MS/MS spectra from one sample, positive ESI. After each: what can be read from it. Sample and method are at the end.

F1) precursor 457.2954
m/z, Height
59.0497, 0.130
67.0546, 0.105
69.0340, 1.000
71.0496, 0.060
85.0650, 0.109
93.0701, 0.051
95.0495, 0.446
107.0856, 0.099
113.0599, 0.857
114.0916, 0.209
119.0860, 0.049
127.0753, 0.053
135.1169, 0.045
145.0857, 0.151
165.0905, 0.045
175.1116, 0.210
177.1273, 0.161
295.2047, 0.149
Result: By mass alone: 127.0753 C7H11O2+, 114.0916 C6H12NO+, 113.0599 C6H9O2+, 107.0856 C8H11+, 95.0495 C6H7O+, 93.0701 C7H9+, 85.0650 C5H9O+, 71.0496 C4H7O+, 69.0340 C4H5O+, 67.0546 C5H7+, 59.0497 C3H7O+. Elutes at 3.7 min.

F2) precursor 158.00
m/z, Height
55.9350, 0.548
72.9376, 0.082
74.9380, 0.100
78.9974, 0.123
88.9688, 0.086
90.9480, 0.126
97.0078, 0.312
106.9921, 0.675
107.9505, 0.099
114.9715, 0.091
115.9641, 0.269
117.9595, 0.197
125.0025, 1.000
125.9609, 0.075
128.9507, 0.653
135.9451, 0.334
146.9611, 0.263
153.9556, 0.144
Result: Likely inorganic or metal-containing ion. Elutes at 3.8 min.

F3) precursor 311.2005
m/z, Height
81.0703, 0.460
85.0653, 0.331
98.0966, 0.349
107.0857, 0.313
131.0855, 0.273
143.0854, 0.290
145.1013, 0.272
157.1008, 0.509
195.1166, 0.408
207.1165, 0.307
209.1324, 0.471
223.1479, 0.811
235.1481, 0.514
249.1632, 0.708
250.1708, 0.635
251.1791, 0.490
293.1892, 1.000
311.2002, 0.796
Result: By mass alone: 157.1008 C12H13+, 143.0854 C11H11+, 131.0855 C10H11+, 107.0857 C8H11+, 98.0966 C6H12N+, 85.0653 C5H9O+, 81.0703 C6H9+. Elutes at 3.8 min.

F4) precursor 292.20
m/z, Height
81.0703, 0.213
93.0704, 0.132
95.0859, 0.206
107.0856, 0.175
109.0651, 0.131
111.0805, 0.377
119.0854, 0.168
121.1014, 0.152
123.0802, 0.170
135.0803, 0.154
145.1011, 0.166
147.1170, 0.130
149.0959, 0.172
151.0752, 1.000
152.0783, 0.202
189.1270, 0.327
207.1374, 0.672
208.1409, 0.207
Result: By mass alone: 135.0803 C9H11O+, 119.0854 C9H11+, 111.0805 C7H11O+, 109.0651 C7H9O+, 107.0856 C8H11+, 95.0859 C7H11+, 93.0704 C7H9+, 81.0703 C6H9+. Elutes at 3.8 min.

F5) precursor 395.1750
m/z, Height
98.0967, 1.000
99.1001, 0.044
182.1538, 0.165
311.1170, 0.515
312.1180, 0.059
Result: By mass alone: 98.0967 C6H12N+. Elutes at 3.8 min.

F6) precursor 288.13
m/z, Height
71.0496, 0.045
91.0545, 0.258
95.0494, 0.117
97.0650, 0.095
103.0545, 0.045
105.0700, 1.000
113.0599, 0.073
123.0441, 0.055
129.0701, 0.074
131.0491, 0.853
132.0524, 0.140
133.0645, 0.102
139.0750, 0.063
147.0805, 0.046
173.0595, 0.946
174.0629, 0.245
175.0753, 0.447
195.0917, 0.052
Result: By mass alone: 123.0441 C7H7O2+. Elutes at 3.8 min.

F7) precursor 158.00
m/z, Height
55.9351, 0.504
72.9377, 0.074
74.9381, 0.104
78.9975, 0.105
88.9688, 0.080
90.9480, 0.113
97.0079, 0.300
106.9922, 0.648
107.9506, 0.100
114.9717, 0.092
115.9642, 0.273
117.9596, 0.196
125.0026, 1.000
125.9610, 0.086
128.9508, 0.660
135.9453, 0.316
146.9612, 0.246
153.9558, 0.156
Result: Likely inorganic or metal-containing ion. Elutes at 3.7 min.

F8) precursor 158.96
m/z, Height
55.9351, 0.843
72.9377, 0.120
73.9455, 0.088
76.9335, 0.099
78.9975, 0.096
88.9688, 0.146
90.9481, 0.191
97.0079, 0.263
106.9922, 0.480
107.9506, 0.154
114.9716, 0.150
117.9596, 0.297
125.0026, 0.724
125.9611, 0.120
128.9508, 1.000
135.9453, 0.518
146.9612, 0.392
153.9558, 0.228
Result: Likely inorganic or metal-containing ion. Elutes at 3.7 min.

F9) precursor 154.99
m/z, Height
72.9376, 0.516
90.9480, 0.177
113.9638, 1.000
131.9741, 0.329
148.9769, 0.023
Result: Likely inorganic or metal-containing ion. Elutes at 3.8 min.

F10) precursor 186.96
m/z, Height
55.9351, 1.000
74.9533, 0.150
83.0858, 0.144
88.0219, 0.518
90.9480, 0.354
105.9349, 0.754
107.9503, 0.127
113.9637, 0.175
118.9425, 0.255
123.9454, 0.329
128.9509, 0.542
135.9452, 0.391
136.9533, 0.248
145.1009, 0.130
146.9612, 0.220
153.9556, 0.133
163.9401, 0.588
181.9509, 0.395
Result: Likely inorganic or metal-containing ion. Elutes at 3.8 min.

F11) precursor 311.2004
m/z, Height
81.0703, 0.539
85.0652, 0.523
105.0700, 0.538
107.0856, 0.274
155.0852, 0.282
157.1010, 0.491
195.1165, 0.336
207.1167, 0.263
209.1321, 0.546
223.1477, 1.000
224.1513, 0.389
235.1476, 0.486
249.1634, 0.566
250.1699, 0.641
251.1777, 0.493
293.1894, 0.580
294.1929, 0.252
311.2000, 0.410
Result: By mass alone: 157.1010 C12H13+, 155.0852 C12H11+, 107.0856 C8H11+, 105.0700 C8H9+, 85.0652 C5H9O+, 81.0703 C6H9+. Elutes at 3.9 min.

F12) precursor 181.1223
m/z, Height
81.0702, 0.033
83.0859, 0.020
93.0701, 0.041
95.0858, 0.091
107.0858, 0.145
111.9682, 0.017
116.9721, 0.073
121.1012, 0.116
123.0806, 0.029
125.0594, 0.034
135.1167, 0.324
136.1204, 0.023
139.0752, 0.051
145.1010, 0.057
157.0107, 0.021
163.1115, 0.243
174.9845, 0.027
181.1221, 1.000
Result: By mass alone: 123.0806 C8H11O+, 107.0858 C8H11+, 95.0858 C7H11+, 93.0701 C7H9+, 83.0859 C6H11+, 81.0702 C6H9+. Elutes at 3.8 min.

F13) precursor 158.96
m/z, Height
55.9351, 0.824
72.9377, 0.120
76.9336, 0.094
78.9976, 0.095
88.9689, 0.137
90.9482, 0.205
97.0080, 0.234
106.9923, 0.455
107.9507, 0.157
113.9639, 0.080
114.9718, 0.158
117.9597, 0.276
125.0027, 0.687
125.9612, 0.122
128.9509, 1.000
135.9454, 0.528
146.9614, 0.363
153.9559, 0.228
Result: Likely inorganic or metal-containing ion. Elutes at 3.7 min.

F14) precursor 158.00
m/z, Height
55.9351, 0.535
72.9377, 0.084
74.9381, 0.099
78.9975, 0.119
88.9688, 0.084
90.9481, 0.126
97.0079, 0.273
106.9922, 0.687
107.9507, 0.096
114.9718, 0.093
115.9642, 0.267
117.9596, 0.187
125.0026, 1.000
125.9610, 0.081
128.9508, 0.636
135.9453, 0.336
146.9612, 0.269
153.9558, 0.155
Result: Likely inorganic or metal-containing ion. Elutes at 3.7 min.

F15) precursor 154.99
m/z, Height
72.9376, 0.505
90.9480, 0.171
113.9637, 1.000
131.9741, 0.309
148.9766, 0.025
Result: Likely inorganic or metal-containing ion. Elutes at 3.8 min.

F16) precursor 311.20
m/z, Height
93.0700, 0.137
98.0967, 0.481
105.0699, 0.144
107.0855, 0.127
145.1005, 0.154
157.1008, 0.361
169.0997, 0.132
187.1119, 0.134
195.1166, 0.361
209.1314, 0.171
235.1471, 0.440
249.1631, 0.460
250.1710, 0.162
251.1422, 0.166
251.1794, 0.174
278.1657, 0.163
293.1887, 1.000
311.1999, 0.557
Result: By mass alone: 157.1008 C12H13+, 107.0855 C8H11+, 105.0699 C8H9+, 98.0967 C6H12N+, 93.0700 C7H9+. Elutes at 3.7 min.

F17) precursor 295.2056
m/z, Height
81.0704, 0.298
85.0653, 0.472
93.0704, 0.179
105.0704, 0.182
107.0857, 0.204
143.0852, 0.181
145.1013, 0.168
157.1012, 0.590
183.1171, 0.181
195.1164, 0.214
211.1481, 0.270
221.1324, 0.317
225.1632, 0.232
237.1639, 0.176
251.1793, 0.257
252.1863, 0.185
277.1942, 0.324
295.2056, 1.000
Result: By mass alone: 157.1012 C12H13+, 143.0852 C11H11+, 107.0857 C8H11+, 105.0704 C8H9+, 93.0704 C7H9+, 85.0653 C5H9O+, 81.0704 C6H9+. Elutes at 3.7 min.

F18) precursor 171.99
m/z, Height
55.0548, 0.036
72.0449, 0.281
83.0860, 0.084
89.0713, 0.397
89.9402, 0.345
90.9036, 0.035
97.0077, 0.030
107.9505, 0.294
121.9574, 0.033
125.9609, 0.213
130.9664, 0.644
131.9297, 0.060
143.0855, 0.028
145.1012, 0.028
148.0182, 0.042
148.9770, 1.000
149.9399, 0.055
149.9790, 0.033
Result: Likely inorganic or metal-containing ion. Elutes at 3.8 min.

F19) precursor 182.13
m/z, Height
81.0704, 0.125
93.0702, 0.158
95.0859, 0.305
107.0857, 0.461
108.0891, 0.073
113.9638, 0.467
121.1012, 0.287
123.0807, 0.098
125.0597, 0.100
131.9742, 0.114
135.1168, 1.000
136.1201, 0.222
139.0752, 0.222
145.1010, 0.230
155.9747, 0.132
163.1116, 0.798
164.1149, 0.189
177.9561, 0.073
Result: By mass alone: 125.0597 C7H9O2+, 123.0807 C8H11O+, 107.0857 C8H11+, 95.0859 C7H11+, 93.0702 C7H9+, 81.0704 C6H9+. Elutes at 3.8 min.

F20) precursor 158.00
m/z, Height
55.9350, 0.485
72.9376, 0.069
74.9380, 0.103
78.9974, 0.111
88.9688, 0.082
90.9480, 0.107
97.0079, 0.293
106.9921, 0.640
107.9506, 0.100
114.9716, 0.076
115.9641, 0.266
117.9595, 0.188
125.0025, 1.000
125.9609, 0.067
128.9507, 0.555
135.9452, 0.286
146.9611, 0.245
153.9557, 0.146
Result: Likely inorganic or metal-containing ion. Elutes at 3.9 min.

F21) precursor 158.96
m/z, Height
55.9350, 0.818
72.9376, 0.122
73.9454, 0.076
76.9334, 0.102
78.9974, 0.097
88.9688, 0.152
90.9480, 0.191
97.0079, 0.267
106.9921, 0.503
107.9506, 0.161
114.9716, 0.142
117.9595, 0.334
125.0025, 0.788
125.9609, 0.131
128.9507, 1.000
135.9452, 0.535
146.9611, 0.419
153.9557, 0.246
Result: Likely inorganic or metal-containing ion. Elutes at 3.8 min.

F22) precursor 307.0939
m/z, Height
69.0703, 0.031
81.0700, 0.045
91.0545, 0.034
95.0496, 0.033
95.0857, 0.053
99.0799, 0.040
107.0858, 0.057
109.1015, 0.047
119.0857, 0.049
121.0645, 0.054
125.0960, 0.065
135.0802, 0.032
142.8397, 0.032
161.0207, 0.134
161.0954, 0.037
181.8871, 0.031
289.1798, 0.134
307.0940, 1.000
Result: By mass alone: 125.0960 C8H13O+, 119.0857 C9H11+, 109.1015 C8H13+, 107.0858 C8H11+, 95.0857 C7H11+, 95.0496 C6H7O+, 91.0545 C7H7+, 81.0700 C6H9+, 69.0703 C5H9+. Possible markers: 91.0545 (benzyl or tropylium). Elutes at 3.7 min.

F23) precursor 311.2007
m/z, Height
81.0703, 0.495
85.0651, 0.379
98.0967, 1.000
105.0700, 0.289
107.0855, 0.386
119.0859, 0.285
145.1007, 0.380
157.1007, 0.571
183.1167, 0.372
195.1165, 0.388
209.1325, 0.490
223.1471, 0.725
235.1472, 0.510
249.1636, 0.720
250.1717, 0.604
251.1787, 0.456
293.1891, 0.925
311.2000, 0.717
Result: By mass alone: 157.1007 C12H13+, 119.0859 C9H11+, 107.0855 C8H11+, 105.0700 C8H9+, 98.0967 C6H12N+, 85.0651 C5H9O+, 81.0703 C6H9+. Elutes at 3.8 min.

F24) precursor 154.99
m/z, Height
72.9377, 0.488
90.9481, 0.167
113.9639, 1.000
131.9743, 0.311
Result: Likely inorganic or metal-containing ion. Elutes at 3.7 min.

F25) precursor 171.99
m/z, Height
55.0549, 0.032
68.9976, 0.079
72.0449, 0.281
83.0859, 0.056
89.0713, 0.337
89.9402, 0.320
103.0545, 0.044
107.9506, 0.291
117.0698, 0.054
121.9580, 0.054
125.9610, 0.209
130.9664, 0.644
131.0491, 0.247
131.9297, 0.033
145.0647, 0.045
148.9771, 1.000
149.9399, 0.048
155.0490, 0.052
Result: Likely inorganic or metal-containing ion. Elutes at 3.8 min.

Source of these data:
Organism: Euphorbiaceae
Mass spectrometer: Q-Exactive Plus
Study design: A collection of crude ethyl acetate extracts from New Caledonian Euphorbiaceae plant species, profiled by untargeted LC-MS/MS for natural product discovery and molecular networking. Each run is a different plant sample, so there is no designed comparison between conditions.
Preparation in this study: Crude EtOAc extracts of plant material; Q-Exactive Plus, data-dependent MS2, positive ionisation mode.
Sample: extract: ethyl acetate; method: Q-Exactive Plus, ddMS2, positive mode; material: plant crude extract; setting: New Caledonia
Data set: New Caledonian Euphorbiaceae part1
Accession: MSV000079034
